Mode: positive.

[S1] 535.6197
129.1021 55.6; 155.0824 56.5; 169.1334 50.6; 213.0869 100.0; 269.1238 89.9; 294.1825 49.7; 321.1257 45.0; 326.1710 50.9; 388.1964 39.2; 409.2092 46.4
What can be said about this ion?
Formula: undetermined. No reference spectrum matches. Observed at 4.0 min.

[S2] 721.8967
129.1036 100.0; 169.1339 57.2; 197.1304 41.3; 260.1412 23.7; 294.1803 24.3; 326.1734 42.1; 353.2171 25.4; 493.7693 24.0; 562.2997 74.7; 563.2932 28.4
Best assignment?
Small ions: 129.1036 C6H13N2O+. Formula: undetermined. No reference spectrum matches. Observed at 4.1 min.

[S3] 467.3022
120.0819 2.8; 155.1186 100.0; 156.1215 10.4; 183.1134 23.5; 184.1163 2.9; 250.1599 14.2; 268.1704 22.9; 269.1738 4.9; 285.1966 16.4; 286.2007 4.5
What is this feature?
[M+H]+ of C27H38N4O3; best candidate, uncertain: CC(C)C(C(=O)NC(Cc1ccccc1)CC(O)C(N)Cc1ccccc1)N1CCCNC1=O. Class: Carboxylic acids and derivatives. Confidence 0.56. Observed at 4.5 min.
Candidates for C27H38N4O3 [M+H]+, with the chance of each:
  CC(C)C(C(=O)NC(Cc1ccccc1)CC(O)C(N)Cc1ccccc1)N1CCCNC1=O 56%
  other 44%
Assigned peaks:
  155.1186: C8H15N2O+
  183.1134: C9H15N2O2+
  250.1599: C18H20N+
  268.1704: C18H22NO+ (loss of C9H17N3O2)
  285.1966: C18H25N2O+ (loss of C9H14N2O2)

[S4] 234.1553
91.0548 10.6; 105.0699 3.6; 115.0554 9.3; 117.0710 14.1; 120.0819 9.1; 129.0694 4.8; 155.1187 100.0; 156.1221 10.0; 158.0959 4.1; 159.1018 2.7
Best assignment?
Formula: undetermined. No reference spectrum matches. Observed at 4.6 min.

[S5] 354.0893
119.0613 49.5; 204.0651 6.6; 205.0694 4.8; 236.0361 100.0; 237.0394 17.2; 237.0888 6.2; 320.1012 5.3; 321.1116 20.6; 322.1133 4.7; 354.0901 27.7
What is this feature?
Likely Cc1c(OCC(F)(F)F)ccnc1CSc1nc2ccccc2[nH]1 (C16H14F3N3OS, [M+H]+). Class: Benzimidazoles. Confidence 0.81. Observed at 4.7 min.
Candidates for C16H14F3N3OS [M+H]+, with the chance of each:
  Cc1c(OCC(F)(F)F)ccnc1CSc1nc2ccccc2[nH]1 81%
  other 19%
Assigned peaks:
  205.0694: C12H13OS+ (loss of C4H2F3N3)
  320.1012: C16H13F3N3O+ (loss of H2S)
  354.0901: C16H15F3N3OS+ precursor

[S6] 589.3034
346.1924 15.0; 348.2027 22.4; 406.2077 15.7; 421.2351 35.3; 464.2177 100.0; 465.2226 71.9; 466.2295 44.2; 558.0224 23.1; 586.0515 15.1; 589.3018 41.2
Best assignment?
Likely formula C33H40N4O6 ([M+H]+, ion C33H41N4O6+). Class: Tetrapyrroles and derivatives. Confidence 0.85. Observed at 5.2 min.
Candidates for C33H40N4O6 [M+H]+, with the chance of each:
  CC=C1C(=CC2=NC(=Cc3[nH]c(CC4NC(=O)C(CC)=C4C)c(C)c3CCC(=O)O)C(CCC(=O)O)=C2C)NC(=O)C1C (in silico) 13%
  other 87%
Assigned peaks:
  346.1924: C22H24N3O+
  421.2351: C22H33N2O6+ (loss of C11H8N2)
  464.2177: C26H30N3O5+ (loss of C7H11NO)
  465.2226: C30H29N2O3+ (loss of C3H12N2O3)
  589.3018: C33H41N4O6+ precursor

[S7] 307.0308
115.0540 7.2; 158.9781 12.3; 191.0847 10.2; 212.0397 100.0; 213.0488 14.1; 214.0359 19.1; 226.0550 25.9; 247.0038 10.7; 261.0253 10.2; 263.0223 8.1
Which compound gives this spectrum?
Likely formula C16H12Cl2O2 ([M+H]+, ion C16H13Cl2O2+). Confidence 0.87. Observed at 5.6 min.
Assigned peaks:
  115.0540: C9H7+ (loss of C7H6Cl2O2)
  158.9781: C7H5Cl2+ (loss of C9H8O2)
  213.0488: C14H10Cl+ (loss of C2H3ClO2)
  261.0253: C15H11Cl2+ (loss of CH2O2)

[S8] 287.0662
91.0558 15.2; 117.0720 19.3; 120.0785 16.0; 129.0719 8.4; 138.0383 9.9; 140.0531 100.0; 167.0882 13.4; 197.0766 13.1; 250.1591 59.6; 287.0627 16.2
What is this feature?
Small ions: 91.0558 C7H7+. Formula: undetermined. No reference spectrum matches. Observed at 5.7 min.

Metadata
Source: Homo sapiens
MS platform: maXis
Sample: clinical group: HIV+, Current MDD; mdd onset: Before HIV; material: blood plasma
Data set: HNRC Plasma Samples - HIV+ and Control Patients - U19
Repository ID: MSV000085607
